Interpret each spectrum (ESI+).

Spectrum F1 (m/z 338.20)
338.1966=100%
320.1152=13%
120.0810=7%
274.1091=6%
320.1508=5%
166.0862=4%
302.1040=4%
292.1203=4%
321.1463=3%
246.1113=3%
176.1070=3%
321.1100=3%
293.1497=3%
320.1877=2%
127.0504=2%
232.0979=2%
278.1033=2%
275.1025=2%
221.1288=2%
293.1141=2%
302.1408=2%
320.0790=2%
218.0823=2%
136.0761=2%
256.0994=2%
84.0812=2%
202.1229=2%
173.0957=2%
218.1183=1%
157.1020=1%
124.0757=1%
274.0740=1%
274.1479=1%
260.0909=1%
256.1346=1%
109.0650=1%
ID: Small ions: 136.0761 C8H10NO+, 127.0504 C5H7N2O2+, 124.0757 C7H10NO+, 120.0810 C8H10N+, 109.0650 C7H9O+, 84.0812 C5H10N+. tR 2.7 min.

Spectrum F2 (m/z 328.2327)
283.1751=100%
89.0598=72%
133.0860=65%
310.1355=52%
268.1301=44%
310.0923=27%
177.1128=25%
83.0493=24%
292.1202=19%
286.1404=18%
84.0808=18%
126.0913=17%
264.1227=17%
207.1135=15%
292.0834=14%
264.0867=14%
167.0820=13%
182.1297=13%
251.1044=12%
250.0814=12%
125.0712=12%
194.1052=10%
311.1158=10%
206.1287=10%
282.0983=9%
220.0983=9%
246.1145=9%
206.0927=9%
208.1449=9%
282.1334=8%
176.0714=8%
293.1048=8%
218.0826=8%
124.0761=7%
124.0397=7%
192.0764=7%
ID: Small ions: 126.0913 C7H12NO+, 125.0712 C6H9N2O+, 124.0761 C7H10NO+, 124.0397 C6H6NO2+, 89.0598 C4H9O2+, 84.0808 C5H10N+, 83.0493 C5H7O+. tR 2.8 min.

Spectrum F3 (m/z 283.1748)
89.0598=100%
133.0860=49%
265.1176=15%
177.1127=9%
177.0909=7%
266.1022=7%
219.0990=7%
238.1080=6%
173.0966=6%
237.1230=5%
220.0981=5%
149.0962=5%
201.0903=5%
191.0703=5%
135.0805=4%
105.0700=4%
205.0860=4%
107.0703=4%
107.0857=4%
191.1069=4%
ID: Small ions: 89.0598 C4H9O2+. tR 2.8 min.

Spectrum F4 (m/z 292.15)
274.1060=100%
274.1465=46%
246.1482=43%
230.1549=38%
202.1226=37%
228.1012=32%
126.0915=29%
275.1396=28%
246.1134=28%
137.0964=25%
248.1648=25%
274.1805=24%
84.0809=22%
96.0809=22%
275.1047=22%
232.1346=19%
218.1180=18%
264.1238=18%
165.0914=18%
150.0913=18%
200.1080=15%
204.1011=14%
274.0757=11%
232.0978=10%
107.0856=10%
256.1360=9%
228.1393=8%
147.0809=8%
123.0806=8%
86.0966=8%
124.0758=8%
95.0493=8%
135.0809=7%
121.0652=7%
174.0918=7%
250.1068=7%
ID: Small ions: 150.0913 C9H12NO+, 137.0964 C9H13O+, 135.0809 C9H11O+, 126.0915 C7H12NO+, 124.0758 C7H10NO+, 121.0652 C8H9O+, 107.0856 C8H11+, 96.0809 C6H10N+, 95.0493 C6H7O+, 86.0966 C5H12N+, 84.0809 C5H10N+. tR 2.8 min.

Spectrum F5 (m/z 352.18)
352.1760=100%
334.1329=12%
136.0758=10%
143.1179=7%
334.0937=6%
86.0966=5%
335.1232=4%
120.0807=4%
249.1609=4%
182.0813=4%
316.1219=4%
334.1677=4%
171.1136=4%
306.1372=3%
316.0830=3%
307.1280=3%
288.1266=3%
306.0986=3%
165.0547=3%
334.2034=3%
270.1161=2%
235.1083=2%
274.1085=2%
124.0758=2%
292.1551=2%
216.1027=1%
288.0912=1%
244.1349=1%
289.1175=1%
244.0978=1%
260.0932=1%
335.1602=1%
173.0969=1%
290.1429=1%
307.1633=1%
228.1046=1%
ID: Small ions: 143.1179 C7H15N2O+, 136.0758 C8H10NO+, 124.0758 C7H10NO+, 120.0807 C8H10N+, 86.0966 C5H12N+. tR 2.7 min.

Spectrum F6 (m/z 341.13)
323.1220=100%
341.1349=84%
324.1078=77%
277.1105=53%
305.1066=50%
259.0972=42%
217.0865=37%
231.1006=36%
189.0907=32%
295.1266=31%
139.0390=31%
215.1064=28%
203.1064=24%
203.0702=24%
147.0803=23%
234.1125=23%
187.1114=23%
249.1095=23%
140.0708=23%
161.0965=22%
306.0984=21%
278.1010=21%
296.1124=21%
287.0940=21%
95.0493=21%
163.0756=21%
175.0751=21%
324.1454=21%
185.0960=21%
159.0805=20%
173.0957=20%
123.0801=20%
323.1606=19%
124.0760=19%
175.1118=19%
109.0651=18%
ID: Small ions: 140.0708 C7H10NO2+, 139.0390 C7H7O3+, 124.0760 C7H10NO+, 123.0801 C8H11O+, 109.0651 C7H9O+, 95.0493 C6H7O+. tR 2.8 min.

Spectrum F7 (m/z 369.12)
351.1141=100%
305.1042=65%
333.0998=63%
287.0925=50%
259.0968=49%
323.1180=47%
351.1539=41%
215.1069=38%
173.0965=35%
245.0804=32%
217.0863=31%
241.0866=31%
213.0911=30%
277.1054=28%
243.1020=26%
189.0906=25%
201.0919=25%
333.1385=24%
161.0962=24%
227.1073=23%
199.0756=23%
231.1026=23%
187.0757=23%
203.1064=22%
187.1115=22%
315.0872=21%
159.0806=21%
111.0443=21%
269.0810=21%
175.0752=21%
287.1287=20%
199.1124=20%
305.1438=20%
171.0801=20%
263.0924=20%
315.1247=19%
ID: Small ions: 111.0443 C6H7O2+. tR 2.7 min.

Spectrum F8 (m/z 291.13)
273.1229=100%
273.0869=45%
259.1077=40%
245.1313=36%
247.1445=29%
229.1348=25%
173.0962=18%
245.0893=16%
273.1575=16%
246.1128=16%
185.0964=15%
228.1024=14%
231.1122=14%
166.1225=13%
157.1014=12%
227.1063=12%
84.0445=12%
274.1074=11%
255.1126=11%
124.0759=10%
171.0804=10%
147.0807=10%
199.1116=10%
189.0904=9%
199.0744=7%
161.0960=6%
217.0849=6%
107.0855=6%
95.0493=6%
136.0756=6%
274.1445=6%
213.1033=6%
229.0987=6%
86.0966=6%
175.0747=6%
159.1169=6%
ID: Small ions: 166.1225 C10H16NO+, 136.0756 C8H10NO+, 124.0759 C7H10NO+, 107.0855 C8H11+, 95.0493 C6H7O+, 86.0966 C5H12N+, 84.0445 C4H6NO+. tR 2.7 min.

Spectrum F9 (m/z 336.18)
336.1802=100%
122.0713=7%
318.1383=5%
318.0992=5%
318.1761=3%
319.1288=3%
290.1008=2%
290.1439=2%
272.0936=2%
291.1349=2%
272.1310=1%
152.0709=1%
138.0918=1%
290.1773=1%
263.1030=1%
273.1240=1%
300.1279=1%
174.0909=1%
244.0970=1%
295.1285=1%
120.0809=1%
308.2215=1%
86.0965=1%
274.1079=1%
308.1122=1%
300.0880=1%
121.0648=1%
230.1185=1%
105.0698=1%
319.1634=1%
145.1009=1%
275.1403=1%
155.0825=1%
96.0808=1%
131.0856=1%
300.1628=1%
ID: Small ions: 152.0709 C8H10NO2+, 138.0918 C8H12NO+, 131.0856 C10H11+, 122.0713 C6H8N3+, 121.0648 C8H9O+, 120.0809 C8H10N+, 105.0698 C8H9+, 96.0808 C6H10N+, 86.0965 C5H12N+. tR 2.8 min.

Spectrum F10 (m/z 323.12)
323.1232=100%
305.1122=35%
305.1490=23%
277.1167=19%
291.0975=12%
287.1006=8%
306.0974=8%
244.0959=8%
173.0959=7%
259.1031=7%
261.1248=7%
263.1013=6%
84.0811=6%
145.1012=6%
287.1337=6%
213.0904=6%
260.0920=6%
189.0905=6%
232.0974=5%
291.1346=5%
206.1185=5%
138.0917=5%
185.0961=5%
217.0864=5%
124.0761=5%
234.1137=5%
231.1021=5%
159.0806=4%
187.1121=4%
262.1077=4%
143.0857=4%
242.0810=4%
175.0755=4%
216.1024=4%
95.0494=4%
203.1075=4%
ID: Small ions: 143.0857 C11H11+, 138.0917 C8H12NO+, 124.0761 C7H10NO+, 95.0494 C6H7O+, 84.0811 C5H10N+. tR 2.8 min.

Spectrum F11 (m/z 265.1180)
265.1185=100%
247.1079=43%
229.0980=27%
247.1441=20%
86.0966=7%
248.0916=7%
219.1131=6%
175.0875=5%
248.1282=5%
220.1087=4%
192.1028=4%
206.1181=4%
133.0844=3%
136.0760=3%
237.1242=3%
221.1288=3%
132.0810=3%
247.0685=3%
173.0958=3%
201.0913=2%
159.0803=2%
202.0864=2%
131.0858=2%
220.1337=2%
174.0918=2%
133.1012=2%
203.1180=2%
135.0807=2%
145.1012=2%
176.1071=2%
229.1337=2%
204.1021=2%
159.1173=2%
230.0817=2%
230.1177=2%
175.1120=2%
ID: Small ions: 136.0760 C8H10NO+, 132.0810 C9H10N+, 131.0858 C10H11+, 86.0966 C5H12N+. tR 2.8 min.

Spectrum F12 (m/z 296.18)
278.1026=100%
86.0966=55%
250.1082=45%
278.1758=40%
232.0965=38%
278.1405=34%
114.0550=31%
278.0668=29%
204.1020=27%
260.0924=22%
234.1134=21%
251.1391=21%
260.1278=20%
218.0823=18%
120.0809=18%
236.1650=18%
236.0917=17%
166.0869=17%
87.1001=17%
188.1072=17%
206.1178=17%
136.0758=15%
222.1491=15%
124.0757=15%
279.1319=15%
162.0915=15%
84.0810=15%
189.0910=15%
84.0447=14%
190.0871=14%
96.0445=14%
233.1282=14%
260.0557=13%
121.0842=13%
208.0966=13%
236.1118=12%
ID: Small ions: 136.0758 C8H10NO+, 124.0757 C7H10NO+, 120.0809 C8H10N+, 96.0445 C5H6NO+, 86.0966 C5H12N+, 84.0810 C5H10N+, 84.0447 C4H6NO+. tR 2.7 min.

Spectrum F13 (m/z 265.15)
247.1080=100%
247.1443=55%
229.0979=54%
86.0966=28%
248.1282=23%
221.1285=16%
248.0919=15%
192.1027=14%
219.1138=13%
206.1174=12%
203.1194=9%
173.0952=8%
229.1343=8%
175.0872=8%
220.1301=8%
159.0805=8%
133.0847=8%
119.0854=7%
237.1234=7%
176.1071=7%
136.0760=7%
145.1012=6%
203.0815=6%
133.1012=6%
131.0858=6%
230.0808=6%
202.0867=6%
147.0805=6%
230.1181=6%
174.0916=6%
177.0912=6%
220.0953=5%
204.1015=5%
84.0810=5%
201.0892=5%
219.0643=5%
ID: Small ions: 86.0966 C5H12N+. tR 2.8 min.

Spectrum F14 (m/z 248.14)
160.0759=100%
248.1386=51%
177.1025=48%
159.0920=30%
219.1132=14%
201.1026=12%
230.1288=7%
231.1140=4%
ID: Small ions: 159.0920 C10H11N2+. tR 2.7 min.

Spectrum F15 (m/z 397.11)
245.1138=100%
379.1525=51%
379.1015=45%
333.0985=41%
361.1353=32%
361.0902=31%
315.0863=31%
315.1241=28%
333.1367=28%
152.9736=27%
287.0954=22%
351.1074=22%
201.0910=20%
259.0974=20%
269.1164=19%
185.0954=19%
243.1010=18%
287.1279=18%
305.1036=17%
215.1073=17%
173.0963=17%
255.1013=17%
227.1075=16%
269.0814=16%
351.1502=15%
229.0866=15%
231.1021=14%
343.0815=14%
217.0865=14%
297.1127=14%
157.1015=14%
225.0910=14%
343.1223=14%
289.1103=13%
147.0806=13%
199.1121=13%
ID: Probably not a sample metabolite as such: calcium adduct ion, CaC16H25N2O5S+. tR 2.8 min.

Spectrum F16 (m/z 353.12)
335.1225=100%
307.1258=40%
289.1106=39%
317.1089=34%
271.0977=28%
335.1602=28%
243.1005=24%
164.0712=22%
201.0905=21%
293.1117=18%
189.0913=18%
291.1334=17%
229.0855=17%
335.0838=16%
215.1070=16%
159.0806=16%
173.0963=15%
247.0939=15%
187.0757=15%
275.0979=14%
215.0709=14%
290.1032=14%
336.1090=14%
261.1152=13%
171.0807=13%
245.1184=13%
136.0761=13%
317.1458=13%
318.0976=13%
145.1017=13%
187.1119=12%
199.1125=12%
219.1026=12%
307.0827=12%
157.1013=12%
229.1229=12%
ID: Probably not a sample metabolite as such: calcium adduct ion, CaC15H25N2O3S+. tR 2.8 min.

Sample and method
Source given for the study: environmental samples
MS platform: Q Exactive
This injection: method: C18 reverse phase, positive ESI, Q Exactive; extract: PPL solid-phase extraction, methanol elution; material: seawater dissolved organic matter; latitude and longitude as deposited: 34.85 N, 121.41 W
Project: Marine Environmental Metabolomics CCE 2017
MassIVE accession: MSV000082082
